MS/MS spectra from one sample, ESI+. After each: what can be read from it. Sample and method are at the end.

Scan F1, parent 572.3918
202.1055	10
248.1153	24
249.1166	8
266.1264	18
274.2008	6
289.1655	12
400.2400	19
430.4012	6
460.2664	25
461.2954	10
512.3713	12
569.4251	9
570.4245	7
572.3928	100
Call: No confident match or formula. Retention 8.9 min.

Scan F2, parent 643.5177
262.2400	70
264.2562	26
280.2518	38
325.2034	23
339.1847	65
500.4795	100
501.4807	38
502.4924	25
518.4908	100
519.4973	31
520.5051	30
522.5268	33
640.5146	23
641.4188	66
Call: No annotation. Retention 8.8 min.

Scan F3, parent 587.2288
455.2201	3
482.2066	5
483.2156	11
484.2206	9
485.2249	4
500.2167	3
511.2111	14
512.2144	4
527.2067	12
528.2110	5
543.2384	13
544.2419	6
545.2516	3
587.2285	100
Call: Precursor loses CO2 to 543.2384, C2H4O2 to 527.2067. Retention 7.7 min.

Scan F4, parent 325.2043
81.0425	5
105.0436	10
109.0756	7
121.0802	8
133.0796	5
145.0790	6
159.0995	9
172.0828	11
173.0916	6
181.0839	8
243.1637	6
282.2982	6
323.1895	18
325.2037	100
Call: Low-mass fragments fit 109.0756 C6H9N2+. Retention 7.5 min.

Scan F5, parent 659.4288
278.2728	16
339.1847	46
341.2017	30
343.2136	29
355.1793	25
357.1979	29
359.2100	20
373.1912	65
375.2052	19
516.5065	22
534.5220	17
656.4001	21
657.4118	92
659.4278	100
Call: Best ion formula, uncertain: C40H60NaO6+. This scan alone may not settle the call. Much of the strong signal is not assigned to this ion. Retention 8.1 min.

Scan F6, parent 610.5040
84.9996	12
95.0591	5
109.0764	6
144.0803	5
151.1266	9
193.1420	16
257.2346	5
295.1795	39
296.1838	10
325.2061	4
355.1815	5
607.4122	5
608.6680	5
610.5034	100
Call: Low-mass fragments fit 144.0803 C10H10N+, 109.0764 C6H9N2+. Retention 9.0 min.

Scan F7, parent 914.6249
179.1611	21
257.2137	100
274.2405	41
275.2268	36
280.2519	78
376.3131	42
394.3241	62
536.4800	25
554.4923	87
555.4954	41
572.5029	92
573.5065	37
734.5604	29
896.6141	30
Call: Precursor loses H2O to 896.6141, C6H12O6 to 734.5604. Retention 8.7 min.

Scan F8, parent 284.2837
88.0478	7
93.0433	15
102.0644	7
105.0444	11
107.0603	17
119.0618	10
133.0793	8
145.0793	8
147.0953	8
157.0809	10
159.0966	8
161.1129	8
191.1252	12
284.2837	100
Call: Not annotated. Retention 7.8 min.

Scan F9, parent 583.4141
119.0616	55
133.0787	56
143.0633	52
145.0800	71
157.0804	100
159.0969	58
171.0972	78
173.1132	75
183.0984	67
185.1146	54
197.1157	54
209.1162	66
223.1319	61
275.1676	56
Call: No confident match or formula. Retention 8.2 min.

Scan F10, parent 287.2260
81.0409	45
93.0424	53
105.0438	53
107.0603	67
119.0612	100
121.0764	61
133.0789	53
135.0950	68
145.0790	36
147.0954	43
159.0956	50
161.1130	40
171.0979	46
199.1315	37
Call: No annotation. Retention 8.6 min.

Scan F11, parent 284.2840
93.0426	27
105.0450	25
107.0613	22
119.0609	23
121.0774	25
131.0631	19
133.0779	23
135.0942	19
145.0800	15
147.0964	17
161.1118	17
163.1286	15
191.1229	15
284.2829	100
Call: Unassigned. Retention 8.0 min.

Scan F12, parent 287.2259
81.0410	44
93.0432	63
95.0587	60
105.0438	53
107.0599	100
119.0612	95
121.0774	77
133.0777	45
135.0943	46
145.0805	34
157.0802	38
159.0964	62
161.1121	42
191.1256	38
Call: No annotation. Retention 8.6 min.

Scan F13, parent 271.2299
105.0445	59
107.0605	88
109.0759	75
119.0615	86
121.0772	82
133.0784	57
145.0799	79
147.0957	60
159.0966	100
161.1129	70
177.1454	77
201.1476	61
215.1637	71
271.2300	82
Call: Unassigned. Retention 7.6 min.

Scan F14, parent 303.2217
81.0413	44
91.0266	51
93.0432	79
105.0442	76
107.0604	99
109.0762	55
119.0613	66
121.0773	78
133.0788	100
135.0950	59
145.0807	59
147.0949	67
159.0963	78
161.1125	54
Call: Unassigned. Retention 7.7 min.

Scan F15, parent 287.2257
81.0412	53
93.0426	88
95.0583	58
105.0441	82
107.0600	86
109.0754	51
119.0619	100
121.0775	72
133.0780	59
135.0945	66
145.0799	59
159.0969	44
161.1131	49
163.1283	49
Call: Unknown. Retention 7.9 min.

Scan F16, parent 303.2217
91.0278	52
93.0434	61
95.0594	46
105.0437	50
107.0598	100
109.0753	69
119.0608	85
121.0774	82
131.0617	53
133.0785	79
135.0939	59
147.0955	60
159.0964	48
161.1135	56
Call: Unassigned. Retention 8.4 min.

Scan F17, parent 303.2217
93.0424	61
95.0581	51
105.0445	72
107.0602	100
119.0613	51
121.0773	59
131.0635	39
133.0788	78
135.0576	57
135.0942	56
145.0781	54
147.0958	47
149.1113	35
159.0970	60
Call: Unknown. Retention 7.8 min.

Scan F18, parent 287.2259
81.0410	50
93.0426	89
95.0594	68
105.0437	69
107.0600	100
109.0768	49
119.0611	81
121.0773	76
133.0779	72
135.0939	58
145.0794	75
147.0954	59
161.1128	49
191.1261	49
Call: Not annotated. Retention 8.0 min.

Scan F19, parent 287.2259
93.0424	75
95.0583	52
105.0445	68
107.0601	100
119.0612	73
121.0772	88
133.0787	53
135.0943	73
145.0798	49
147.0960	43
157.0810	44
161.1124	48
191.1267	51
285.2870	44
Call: Not annotated. Retention 7.9 min.

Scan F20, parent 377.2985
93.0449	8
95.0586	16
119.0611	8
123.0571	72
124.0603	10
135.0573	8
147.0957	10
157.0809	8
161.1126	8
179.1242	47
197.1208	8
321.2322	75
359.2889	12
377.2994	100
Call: Low-mass fragments fit 93.0449 C5H5N2+. Retention 8.1 min.

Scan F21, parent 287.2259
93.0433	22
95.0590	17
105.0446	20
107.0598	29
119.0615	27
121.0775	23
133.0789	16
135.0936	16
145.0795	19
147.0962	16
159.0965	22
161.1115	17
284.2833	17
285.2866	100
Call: No confident match or formula. Retention 8.0 min.

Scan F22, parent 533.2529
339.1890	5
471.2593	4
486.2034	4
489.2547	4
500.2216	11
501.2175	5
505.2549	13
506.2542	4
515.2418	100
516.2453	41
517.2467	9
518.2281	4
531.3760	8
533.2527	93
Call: Best ion formula, uncertain: C33H33N4O3+. Retention 7.7 min.

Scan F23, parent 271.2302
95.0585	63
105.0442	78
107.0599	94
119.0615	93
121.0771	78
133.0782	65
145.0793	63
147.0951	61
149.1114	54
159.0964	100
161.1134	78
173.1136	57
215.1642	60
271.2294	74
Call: Not annotated. Retention 7.5 min.

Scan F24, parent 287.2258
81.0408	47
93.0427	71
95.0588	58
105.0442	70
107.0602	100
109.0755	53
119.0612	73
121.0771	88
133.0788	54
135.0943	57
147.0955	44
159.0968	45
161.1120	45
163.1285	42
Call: Unassigned. Retention 7.7 min.

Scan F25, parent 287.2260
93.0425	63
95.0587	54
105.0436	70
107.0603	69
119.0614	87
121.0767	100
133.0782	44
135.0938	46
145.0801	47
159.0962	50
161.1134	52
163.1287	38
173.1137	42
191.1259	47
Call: Unknown. Retention 8.6 min.

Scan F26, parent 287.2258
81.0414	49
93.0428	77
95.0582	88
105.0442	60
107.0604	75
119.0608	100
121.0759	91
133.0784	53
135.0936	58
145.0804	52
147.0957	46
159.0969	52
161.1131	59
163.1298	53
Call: Not annotated. Retention 8.4 min.

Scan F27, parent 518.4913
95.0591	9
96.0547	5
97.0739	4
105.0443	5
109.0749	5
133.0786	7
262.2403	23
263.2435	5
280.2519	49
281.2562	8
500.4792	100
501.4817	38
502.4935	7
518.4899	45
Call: Precursor loses H2O to 500.4792. Low-mass fragments fit 105.0443 C6H5N2+. Retention 8.9 min.

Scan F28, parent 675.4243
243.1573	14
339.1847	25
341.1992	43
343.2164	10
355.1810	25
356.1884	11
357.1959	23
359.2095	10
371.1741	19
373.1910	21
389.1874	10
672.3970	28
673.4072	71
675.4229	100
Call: Unknown. Retention 7.8 min.

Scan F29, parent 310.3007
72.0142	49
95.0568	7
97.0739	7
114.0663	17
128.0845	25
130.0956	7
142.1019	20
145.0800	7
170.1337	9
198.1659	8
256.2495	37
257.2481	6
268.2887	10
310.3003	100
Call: Precursor loses C2H2O to 268.2887. Retention 8.2 min.

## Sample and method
Source: Sarcophyton glaucum
MS platform: maXis
Sample: method: C18 reverse phase, ESI positive, maXis; latitude and longitude as deposited: 7.18 N, 134.36 E; extract: dichloromethane-methanol (1:1); material: soft coral tissue, dried; genotype: clade F
Title: Sarcophyton coral samples from Palau
